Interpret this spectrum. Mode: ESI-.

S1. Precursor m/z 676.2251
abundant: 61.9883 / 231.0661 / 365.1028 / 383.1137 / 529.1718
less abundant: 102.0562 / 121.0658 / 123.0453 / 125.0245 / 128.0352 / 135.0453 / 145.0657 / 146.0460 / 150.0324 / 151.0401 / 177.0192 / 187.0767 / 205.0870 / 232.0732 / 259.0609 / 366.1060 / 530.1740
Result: Ranked ion formulas (unconfirmed): C32H38NO15- (score 0.82, explains 92%). If C32H38NO15-: peaks explained: 529.1718 C27H29O11-, 383.1137 C21H19O7-, 365.1028 C21H17O6-, 259.0609 C14H11O5-, 231.0661 C13H11O4-, 205.0870 C12H13O3-, 187.0767 C12H11O2-, 177.0192 C9H5O4-, 151.0401 C8H7O3-, 146.0460 C5H8NO4-, 145.0657 C10H9O-, 135.0453 C8H7O2-, 128.0352 C5H6NO3-, 125.0245 C6H5O3-, 123.0453 C7H7O2-, 121.0658 C8H9O-, 102.0562 C4H8NO2-. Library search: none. Energy setting: 27.5.

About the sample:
Organism listed for the study: Saraca dives
Instrument: Q Exactive
Study: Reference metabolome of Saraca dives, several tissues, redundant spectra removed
